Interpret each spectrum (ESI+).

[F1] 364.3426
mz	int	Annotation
201.0908	39
152.1000	71
151.0967	999	C6H15O4+
133.0861	180
90.0633	43
89.0599	892
85.1014	46	C6H13+
71.0859	82	C5H11+
57.0704	76	C4H9+
Identity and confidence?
Tentatively 2-[2-(2-tetradecoxyethoxy)ethoxy]ethanol, CCCCCCCCCCCCCCOCCOCCOCCO or a related isomer (C20H42O4, [M+NH4]+). Likely class: Organooxygen compounds. tR 6.4 min.
Ranked candidates for C20H42O4 [M+NH4]+: 2-[2-(2-tetradecoxyethoxy)ethoxy]ethanol, CCCCCCCCCCCCCCOCCOCCOCCO 0.51; 2-[2-(2-tetradecan-2-yloxyethoxy)ethoxy]ethanol, CCCCCCCCCCCCC(C)OCCOCCOCCO 0.05; none of these 0.44

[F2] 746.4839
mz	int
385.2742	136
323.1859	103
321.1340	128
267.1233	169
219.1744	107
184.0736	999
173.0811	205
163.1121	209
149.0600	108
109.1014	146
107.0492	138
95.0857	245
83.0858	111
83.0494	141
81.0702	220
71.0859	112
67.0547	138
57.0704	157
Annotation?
Formula candidates: C42H68NO10+, score 0.59. Top candidate: [M+H]+ of C42H67NO10. Under C42H68NO10+: fragment formulas: 385.2742 C25H37O3+, 323.1859 C18H27O5+, 321.1340 C17H21O6+, 267.1233 C14H19O5+, 219.1744 C15H23O+, 173.0811 C8H13O4+, 163.1121 C11H15O+, 149.0600 C9H9O2+, 109.1014 C8H13+, 107.0492 C7H7O+, 95.0857 C7H11+, 83.0858 C6H11+, 83.0494 C5H7O+, 81.0702 C6H9+, 71.0859 C5H11+, 67.0547 C5H7+, 57.0704 C4H9+. tR 6.4 min.

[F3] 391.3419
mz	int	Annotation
319.2019	50
292.1908	50
262.1078	61
195.1230	435	C8H19O5+
177.1122	64
167.0341	97
151.0967	138	C6H15O4+
150.0269	89
149.0237	999
133.0862	326
107.0703	63	C4H11O3+
90.0631	59
89.0599	886
88.0476	47
87.0443	800	C4H7O2+
85.1013	65	C6H13+
71.0860	266	C5H11+
57.0705	289	C4H9+
Best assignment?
Likely formula C22H46O5 ([M+H]+, ion C22H47O5+). Likely class: Organooxygen compounds. tR 6.4 min.
Ranked candidates for C22H46O5 [M+H]+: 2-[2-[2-(2-tetradecoxyethoxy)ethoxy]ethoxy]ethanol, CCCCCCCCCCCCCCOCCOCCOCCOCCO 0.46; none of these 0.54

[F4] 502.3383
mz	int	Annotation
310.1370	57
309.1336	256
281.1386	85
263.1283	135	C15H19O4+
253.1438	157	C14H21O4+
249.1125	159	C14H17O4+
239.0917	169	C12H15O5+
235.1331	64	C14H19O3+
231.1020	61	C14H15O3+
221.1177	68	C13H17O3+
203.1069	188	C13H15O2+
198.0844	113
197.0810	999	C10H13O4+
179.0705	409	C10H11O3+
175.1121	69	C12H15O+
161.0600	62	C10H9O2+
151.0756	277	C9H11O2+
133.0650	137	C9H9O+
Best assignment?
Ion formula probably C26H48NO8+. tR 6.4 min.

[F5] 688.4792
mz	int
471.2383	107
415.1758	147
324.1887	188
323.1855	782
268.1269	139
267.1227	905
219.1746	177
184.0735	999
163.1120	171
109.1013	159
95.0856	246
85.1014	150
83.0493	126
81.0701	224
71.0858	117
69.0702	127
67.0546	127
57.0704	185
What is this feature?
Formula candidates: C40H66NO8+, score 0.85. Top candidate: [M+H]+ of C40H65NO8. Under C40H66NO8+: assigned ions: 323.1855 C18H27O5+, 267.1227 C14H19O5+, 219.1746 C15H23O+, 163.1120 C11H15O+, 109.1013 C8H13+, 95.0856 C7H11+, 85.1014 C6H13+, 83.0493 C5H7O+, 81.0701 C6H9+, 71.0858 C5H11+, 69.0702 C5H9+, 67.0546 C5H7+, 57.0704 C4H9+. tR 6.4 min.

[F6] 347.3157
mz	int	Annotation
171.0801	49
151.0967	602	C6H15O4+
133.0859	125
129.0701	69
123.1169	48	C9H15+
109.1012	53	C8H13+
107.0857	41	C8H11+
95.0856	48	C7H11+
90.0632	47
89.0599	999
87.0442	241	C4H7O2+
85.1014	116	C6H13+
83.0857	82	C6H11+
81.0700	60	C6H9+
71.0859	145	C5H11+
69.0704	62	C5H9+
59.0496	49	C3H7O+
57.0705	197	C4H9+
Annotation?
Tentatively 2-[2-(2-tetradecoxyethoxy)ethoxy]ethanol, CCCCCCCCCCCCCCOCCOCCOCCO or a related isomer (C20H42O4, [M+H]+). Likely class: Organooxygen compounds. tR 6.4 min.
Ranked candidates for C20H42O4 [M+H]+: 2-[2-(2-tetradecoxyethoxy)ethoxy]ethanol, CCCCCCCCCCCCCCOCCOCCOCCO 0.67; none of these 0.33

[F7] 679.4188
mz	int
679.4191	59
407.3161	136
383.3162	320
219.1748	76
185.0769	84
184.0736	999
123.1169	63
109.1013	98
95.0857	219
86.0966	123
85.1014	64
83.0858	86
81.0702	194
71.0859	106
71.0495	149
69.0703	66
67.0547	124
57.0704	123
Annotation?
Fragments with one fitting formula: 123.1169 C9H15+, 109.1013 C8H13+, 95.0857 C7H11+, 86.0966 C5H12N+, 85.1014 C6H13+, 83.0858 C6H11+, 81.0702 C6H9+, 71.0859 C5H11+, 71.0495 C4H7O+, 69.0703 C5H9+, 67.0547 C5H7+, 57.0704 C4H9+. tR 6.4 min.

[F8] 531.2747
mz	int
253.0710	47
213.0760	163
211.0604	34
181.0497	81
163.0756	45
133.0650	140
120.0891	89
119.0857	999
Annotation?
Formula candidates: C33H39O6+, score 0.75; C25H43N2O8S+, score 0.25. Under C33H39O6+: assigned ions: 253.0710 C12H13O6+, 213.0760 C10H13O5+, 181.0497 C9H9O4+, 163.0756 C10H11O2+, 133.0650 C9H9O+, 119.0857 C9H11+. tR 6.5 min.

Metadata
Sample origin: Mus musculus
Acquired on: Q Exactive
Method: C18 positive mode DDA Q Exactive
Study: Maternal Infant Mouse Antibiotics
Tags: antibiotics, milk
Repository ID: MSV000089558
